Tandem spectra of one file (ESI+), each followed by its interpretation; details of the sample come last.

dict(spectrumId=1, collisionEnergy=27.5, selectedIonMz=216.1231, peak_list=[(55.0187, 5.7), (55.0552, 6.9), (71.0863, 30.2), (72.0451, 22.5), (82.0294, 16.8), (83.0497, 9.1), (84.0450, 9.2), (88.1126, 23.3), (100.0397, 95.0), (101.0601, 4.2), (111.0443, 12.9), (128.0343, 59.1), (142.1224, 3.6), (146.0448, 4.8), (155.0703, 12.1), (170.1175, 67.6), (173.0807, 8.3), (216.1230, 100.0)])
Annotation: C10H18NO4+; most likely C10H17NO4 as [M+H]+. No structure assigned. Estimated probability 0.85.
Peak formulas, by exact mass: 55.0187 = C3H3O+ (C7H15NO3 lost); 55.0552 = C4H7+ (C6H11NO4 lost); 71.0863 = C5H11+ (C5H7NO4 lost); 72.0451 = C3H6NO+ (C7H12O3 lost); 82.0294 = C4H4NO+ (C6H14O3 lost); 83.0497 = C5H7O+ (C5H11NO3 lost); 84.0450 = C4H6NO+ (C6H12O3 lost); 88.1126 = C5H14N+ (C5H4O4 lost); 100.0397 = C4H6NO2+ (C6H12O2 lost); 101.0601 = C5H9O2+ (C5H9NO2 lost); 111.0443 = C6H7O2+ (C4H11NO2 lost); 128.0343 = C5H6NO3+ (C5H12O lost); 146.0448 = C5H8NO4+ (C5H10 lost); 155.0703 = C8H11O3+ (C2H7NO lost); 170.1175 = C9H16NO2+ (CH2O2 lost); 173.0807 = C8H13O4+ (C2H5N lost); 216.1230 = C10H18NO4+ precursor

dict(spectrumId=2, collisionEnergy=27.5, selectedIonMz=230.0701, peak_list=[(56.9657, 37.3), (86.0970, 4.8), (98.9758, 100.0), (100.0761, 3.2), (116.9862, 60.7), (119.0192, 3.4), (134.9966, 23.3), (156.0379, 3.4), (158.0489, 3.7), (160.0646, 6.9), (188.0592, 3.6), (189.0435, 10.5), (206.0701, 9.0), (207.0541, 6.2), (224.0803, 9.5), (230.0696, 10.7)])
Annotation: Reads as calcium adduct ion (CaC8H16NO4+). Estimated probability 0.90.

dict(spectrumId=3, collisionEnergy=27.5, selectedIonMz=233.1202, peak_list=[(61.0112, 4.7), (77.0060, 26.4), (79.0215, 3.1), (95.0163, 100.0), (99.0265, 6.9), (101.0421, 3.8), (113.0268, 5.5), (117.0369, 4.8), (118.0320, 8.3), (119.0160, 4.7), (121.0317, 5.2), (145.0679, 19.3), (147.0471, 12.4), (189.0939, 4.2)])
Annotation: Formula candidates: C11H21O3S+ 0.57. If C11H21O3S+: peaks explained: 189.0939 C9H17O2S+, 147.0471 C6H11O2S+, 145.0679 C7H13OS+, 121.0317 C4H9O2S+, 119.0160 C4H7O2S+, 117.0369 C5H9OS+, 99.0265 C5H7S+, 95.0163 C2H7O2S+, 77.0060 C2H5OS+, 61.0112 C2H5S+.

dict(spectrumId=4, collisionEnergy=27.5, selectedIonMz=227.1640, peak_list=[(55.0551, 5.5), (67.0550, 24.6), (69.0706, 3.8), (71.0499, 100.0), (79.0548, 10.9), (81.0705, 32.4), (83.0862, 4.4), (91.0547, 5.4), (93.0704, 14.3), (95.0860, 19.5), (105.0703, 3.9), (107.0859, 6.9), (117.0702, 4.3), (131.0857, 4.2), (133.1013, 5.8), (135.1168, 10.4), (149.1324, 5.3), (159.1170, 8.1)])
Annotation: A weak lead: FA 12:2;O methyl ester, C13H22O3, [M+H]+. Estimated probability 0.59.
Peak formulas, by exact mass: 55.0551 = C4H7+ (C9H16O3 lost); 67.0550 = C5H7+ (C8H16O3 lost); 71.0499 = C4H7O+ (C9H16O2 lost); 79.0548 = C6H7+ (C7H16O3 lost); 81.0705 = C6H9+ (C7H14O3 lost); 83.0862 = C6H11+ (C7H12O3 lost); 91.0547 = C7H7+ (C6H16O3 lost); 93.0704 = C7H9+ (C6H14O3 lost); 95.0860 = C7H11+ (C6H12O3 lost); 107.0859 = C8H11+ (C5H12O3 lost); 117.0702 = C9H9+ (C4H14O3 lost); 131.0857 = C10H11+ (C3H12O3 lost); 133.1013 = C10H13+ (C3H10O3 lost); 135.1168 = C10H15+ (C3H8O3 lost); 149.1324 = C11H17+ (C2H6O3 lost); 159.1170 = C12H15+ (CH8O3 lost)

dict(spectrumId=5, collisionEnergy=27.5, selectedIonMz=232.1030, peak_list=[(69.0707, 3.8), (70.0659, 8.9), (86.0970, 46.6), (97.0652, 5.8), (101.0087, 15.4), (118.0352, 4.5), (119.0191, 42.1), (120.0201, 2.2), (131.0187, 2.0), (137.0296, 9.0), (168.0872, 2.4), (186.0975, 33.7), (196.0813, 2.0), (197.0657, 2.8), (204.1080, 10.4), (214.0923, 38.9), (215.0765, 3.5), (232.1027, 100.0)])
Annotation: Precursor loses H2O to 214.0923, CO to 204.1080, CH2O2 to 186.0975.

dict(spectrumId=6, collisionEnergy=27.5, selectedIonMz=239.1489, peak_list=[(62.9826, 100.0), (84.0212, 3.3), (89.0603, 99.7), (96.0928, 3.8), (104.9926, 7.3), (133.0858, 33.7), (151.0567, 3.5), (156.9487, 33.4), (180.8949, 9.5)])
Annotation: Tentative composition C10H23O6+. Estimated probability 0.70.
Peak formulas, by exact mass: 89.0603 = C4H9O2+ (C6H14O4 lost); 133.0858 = C6H13O3+ (C4H10O3 lost)

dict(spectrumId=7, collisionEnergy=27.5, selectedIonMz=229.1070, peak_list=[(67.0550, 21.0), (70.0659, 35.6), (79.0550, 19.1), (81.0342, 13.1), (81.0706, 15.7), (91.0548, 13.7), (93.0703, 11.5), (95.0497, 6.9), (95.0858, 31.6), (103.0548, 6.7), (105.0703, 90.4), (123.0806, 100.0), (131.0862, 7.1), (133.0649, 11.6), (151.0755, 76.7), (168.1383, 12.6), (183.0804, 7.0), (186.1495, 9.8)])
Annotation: Precursor loses C6H10O5 to 67.0550. By mass alone: 131.0862 C10H11+, 123.0806 C8H11O+, 105.0703 C8H9+, 103.0548 C8H7+, 95.0858 C7H11+, 95.0497 C6H7O+, 93.0703 C7H9+, 91.0548 C7H7+.

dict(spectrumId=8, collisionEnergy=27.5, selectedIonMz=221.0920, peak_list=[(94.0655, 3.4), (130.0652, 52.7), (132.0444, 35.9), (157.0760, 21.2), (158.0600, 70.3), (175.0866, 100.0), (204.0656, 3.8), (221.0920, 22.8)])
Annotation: [M+H]+ of C11H12N2O3; best candidate, uncertain: Oxindolylalanine, NC(CC1C(=O)Nc2ccccc21)C(=O)O. Class: Indoles and derivatives. Estimated probability 0.64.
Chance of each structure for C11H12N2O3 [M+H]+: 64% Oxindolylalanine, NC(CC1C(=O)Nc2ccccc21)C(=O)O; 4% O=C(O)C1CC2c3ccccc3NOC2N1; 4% 2-(3-amino-2-oxo-3,4-dihydro-1H-quinolin-4-yl)acetic acid, NC1C(=O)Nc2ccccc2C1CC(=O)O; 3% O=C(O)C1CC2(O)c3ccccc3NC2N1; 25% other
Peak formulas, by exact mass: 130.0652 = C9H8N+ (C2H5NO3 lost); 132.0444 = C8H6NO+ (C3H7NO2 lost); 157.0760 = C10H9N2+ (CH2O2 + H2O lost); 158.0600 = C10H8NO+ (CH5NO2 lost); 175.0866 = C10H11N2O+ (CH2O2 lost); 221.0920 = C11H13N2O3+ precursor

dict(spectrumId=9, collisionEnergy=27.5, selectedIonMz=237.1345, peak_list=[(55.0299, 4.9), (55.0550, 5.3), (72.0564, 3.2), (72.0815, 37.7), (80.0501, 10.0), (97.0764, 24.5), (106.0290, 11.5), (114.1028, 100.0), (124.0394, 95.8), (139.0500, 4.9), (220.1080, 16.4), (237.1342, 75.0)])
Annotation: [M+H]+ of C11H16N4O2; best candidate, uncertain: 4-(diaminomethylideneamino)butyl pyridine-4-carboxylate, NC(N)=NCCCCOC(=O)c1ccncc1. Class: Pyridines and derivatives. Estimated probability 0.63.
Chance of each structure for C11H16N4O2 [M+H]+: 63% 4-(diaminomethylideneamino)butyl pyridine-4-carboxylate, NC(N)=NCCCCOC(=O)c1ccncc1; 5% NC(N)=NCCCCOC(=O)c1cccnc1 (in silico); 32% other
Peak formulas, by exact mass: 55.0299 = C2H3N2+ (C9H14N2O2 lost); 55.0550 = C4H7+ (C7H10N4O2 lost); 72.0815 = C4H10N+ (C7H7N3O2 lost); 80.0501 = C5H6N+ (C6H11N3O2 lost); 97.0764 = C5H9N2+ (C6H8N2O2 lost); 106.0290 = C6H4NO+ (C5H13N3O lost); 114.1028 = C5H12N3+ (C6H5NO2 lost); 124.0394 = C6H6NO2+ (C5H11N3 lost); 139.0500 = C6H7N2O2+ (C5H10N2 lost); 220.1080 = C11H14N3O2+ (NH3 lost); 237.1342 = C11H17N4O2+ precursor

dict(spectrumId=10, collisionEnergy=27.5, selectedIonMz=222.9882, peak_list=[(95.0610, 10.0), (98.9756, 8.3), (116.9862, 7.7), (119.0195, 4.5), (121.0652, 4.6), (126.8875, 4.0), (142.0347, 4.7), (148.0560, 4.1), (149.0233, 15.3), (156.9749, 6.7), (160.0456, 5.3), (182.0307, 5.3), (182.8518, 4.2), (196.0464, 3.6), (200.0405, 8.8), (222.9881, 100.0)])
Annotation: No confident match or formula.

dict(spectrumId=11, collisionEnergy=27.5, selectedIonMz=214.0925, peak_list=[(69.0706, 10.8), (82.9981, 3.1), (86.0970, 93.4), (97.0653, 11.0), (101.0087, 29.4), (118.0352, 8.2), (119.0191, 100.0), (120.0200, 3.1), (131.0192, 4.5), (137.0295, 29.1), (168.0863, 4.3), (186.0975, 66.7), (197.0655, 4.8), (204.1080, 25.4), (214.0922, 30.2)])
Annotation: Precursor loses CO to 186.0975.

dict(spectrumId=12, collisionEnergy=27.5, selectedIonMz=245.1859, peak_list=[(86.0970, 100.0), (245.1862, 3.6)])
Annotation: [M+H]+ of C12H24N2O3; a weak lead is Leucylleucine, CC(C)CC(N)C(=O)NC(CC(C)C)C(=O)O or something close to it. Class: Carboxylic acids and derivatives. Estimated probability 0.53.
Chance of each structure for C12H24N2O3 [M+H]+: 53% Leucylleucine, CC(C)CC(N)C(=O)NC(CC(C)C)C(=O)O; 7% H-Leu-Ile-OH, CCC(C)C(NC(=O)C(N)CC(C)C)C(=O)O; 4% H-Ile-Leu-OH, CCC(C)C(N)C(=O)NC(CC(C)C)C(=O)O; 36% other
Peak formulas, by exact mass: 86.0970 = C5H12N+ (C7H13NO3 lost); 245.1862 = C12H25N2O3+ precursor

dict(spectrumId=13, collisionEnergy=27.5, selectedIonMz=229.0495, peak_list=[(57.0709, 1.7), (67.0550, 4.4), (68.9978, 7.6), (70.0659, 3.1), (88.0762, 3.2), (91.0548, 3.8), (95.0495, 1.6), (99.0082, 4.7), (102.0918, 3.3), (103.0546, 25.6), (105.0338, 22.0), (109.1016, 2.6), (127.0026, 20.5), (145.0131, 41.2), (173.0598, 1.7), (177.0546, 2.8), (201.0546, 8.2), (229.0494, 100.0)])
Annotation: Tentative composition C13H9O4+.

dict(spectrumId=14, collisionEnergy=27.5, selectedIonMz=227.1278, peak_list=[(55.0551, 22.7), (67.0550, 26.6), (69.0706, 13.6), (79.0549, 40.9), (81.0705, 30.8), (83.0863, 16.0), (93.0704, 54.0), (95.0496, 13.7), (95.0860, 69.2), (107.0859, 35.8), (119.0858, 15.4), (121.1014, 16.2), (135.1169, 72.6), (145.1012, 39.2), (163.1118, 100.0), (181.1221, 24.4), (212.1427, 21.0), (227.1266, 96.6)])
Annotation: Formula candidates: C12H19O4+ 0.86. If right, neutral C12H18O4, [M+H]+. If C12H19O4+: assigned ions: 181.1221 C11H17O2+, 163.1118 C11H15O+, 145.1012 C11H13+, 135.1169 C10H15+, 121.1014 C9H13+, 119.0858 C9H11+, 107.0859 C8H11+, 95.0860 C7H11+, 95.0496 C6H7O+, 93.0704 C7H9+, 83.0863 C6H11+, 81.0705 C6H9+, 79.0549 C6H7+, 69.0706 C5H9+, 67.0550 C5H7+, 55.0551 C4H7+. Precursor loses CH2O2 to 181.1221, CH2O2 + H2O to 163.1118, C5H8O4 to 95.0860, C6H10O4 to 81.0705.

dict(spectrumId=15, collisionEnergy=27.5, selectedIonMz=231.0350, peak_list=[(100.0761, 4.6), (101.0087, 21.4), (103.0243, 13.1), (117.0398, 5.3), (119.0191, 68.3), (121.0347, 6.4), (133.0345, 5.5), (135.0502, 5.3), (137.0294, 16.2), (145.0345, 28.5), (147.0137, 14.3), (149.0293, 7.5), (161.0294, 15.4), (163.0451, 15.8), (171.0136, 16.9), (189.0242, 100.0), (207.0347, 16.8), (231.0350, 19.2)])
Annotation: Precursor loses C2H2O to 189.0242, C2H4O2 to 171.0136, C3H2O3 to 145.0345.

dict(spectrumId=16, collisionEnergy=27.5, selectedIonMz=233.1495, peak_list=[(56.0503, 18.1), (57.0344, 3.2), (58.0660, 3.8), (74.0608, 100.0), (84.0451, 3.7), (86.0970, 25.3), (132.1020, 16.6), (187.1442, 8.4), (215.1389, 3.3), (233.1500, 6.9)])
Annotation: C10H21N2O4+; most likely C10H20N2O4 as [M+H]+. No structure assigned. Class: Carboxylic acids and derivatives. Estimated probability 0.99.
Chance of each structure for C10H20N2O4 [M+H]+: 30% Threonylleucine, CC(C)CC(NC(=O)C(N)C(C)O)C(=O)O; 10% Thr-Ile, CCC(C)C(NC(=O)C(N)C(C)O)C(=O)O; 60% other
Peak formulas, by exact mass: 56.0503 = C3H6N+ (C7H15NO4 lost); 74.0608 = C3H8NO+ (C7H13NO3 lost); 86.0970 = C5H12N+ (C5H9NO4 lost); 132.1020 = C6H14NO2+ (C4H7NO2 lost); 187.1442 = C9H19N2O2+ (CH2O2 lost); 233.1500 = C10H21N2O4+ precursor

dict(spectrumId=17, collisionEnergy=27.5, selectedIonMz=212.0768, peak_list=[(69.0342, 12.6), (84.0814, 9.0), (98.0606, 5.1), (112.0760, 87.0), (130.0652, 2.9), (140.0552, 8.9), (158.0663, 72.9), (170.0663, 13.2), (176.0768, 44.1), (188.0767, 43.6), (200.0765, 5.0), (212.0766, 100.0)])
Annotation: Precursor loses C2H2O to 170.0663.

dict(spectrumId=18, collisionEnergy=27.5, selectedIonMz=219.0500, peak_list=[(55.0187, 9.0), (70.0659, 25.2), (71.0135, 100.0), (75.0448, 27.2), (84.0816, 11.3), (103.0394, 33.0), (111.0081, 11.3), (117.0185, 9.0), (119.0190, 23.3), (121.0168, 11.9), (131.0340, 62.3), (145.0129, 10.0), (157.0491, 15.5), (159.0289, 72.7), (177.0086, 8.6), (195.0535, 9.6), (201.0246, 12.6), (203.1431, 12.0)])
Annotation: Precursor loses C2H4O2 to 159.0289. By mass alone: 159.0289 C6H7O5+, 131.0340 C5H7O4+, 117.0185 C4H5O4+, 111.0081 C5H3O3+, 103.0394 C4H7O3+.

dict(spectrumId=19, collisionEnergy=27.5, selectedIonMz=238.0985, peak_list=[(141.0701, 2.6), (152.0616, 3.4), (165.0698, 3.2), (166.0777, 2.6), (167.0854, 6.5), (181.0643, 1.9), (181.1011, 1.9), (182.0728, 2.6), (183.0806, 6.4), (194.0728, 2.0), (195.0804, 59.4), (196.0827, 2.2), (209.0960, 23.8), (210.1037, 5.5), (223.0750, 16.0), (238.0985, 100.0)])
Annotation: Formula candidates: C11H13FN3O2+ 0.40.

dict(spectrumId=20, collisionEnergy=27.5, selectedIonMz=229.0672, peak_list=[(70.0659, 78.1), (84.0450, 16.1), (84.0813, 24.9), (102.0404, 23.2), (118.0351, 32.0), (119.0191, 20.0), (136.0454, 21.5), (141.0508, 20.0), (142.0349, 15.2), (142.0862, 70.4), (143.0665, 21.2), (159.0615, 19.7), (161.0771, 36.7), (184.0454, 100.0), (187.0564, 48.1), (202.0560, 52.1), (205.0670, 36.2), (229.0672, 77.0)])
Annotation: Precursor loses HCN to 202.0560, C2H2O to 187.0564, CH3NO to 184.0454, C3H2O3 to 143.0665.

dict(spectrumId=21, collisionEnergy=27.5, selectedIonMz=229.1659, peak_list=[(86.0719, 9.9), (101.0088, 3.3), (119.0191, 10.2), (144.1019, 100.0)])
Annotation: Formula candidates: C10H21N4O2+ 0.24. By mass alone: 144.1019 C7H14NO2+, 86.0719 C3H8N3+.

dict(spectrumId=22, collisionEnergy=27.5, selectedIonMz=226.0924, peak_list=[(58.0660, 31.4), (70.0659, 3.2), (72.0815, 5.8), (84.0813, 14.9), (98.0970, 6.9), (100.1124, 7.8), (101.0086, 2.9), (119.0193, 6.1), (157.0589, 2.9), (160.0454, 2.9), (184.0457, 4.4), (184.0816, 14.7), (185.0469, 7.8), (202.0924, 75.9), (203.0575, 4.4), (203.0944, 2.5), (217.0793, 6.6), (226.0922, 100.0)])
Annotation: Precursor loses C2H2O to 184.0816.

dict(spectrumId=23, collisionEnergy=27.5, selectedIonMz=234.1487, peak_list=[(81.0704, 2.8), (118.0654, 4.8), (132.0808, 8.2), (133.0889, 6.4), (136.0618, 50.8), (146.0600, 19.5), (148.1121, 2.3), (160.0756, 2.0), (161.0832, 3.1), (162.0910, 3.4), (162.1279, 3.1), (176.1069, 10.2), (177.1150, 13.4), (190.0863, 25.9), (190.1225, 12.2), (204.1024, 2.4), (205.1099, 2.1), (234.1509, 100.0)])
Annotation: By mass alone: 162.1279 C11H16N+, 132.0808 C9H10N+, 118.0654 C8H8N+, 81.0704 C6H9+.

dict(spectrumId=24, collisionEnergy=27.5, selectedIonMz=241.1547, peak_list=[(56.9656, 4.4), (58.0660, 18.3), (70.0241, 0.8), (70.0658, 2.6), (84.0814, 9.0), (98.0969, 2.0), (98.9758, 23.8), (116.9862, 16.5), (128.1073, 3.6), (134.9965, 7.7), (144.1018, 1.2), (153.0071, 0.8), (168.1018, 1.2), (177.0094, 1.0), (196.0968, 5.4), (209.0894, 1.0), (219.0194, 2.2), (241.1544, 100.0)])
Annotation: Tentative composition C12H21N2O3+. This spectrum alone may not be enough to confirm it.

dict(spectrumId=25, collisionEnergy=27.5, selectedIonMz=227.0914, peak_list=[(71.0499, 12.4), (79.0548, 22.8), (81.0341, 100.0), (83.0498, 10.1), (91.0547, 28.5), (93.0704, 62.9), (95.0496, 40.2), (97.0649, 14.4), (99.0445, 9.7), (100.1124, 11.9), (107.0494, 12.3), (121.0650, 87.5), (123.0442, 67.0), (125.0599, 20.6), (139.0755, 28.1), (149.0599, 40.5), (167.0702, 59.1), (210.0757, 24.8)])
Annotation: C11H15O5+; most likely C11H14O5 as [M+H]+. No structure assigned. Estimated probability 0.84.
Peak formulas, by exact mass: 71.0499 = C4H7O+ (C7H8O4 lost); 79.0548 = C6H7+ (C5H8O5 lost); 81.0341 = C5H5O+ (C6H10O4 lost); 83.0498 = C5H7O+ (C6H8O4 lost); 91.0547 = C7H7+ (C4H8O5 lost); 93.0704 = C7H9+ (C4H6O5 lost); 95.0496 = C6H7O+ (C5H8O4 lost); 97.0649 = C6H9O+ (C5H6O4 lost); 99.0445 = C5H7O2+ (C6H8O3 lost); 107.0494 = C7H7O+ (C4H8O4 lost); 121.0650 = C8H9O+ (C3H6O4 lost); 123.0442 = C7H7O2+ (C4H8O3 lost); 125.0599 = C7H9O2+ (C4H6O3 lost); 139.0755 = C8H11O2+ (C3H4O3 lost); 149.0599 = C9H9O2+ (C2H6O3 lost); 167.0702 = C9H11O3+ (C2H4O2 lost)

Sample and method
Study organism: Leonurus japonicus
MS platform: Q Exactive
Project: Reference metabolome of Leonurus japonicus, several tissues, redundant spectra removed
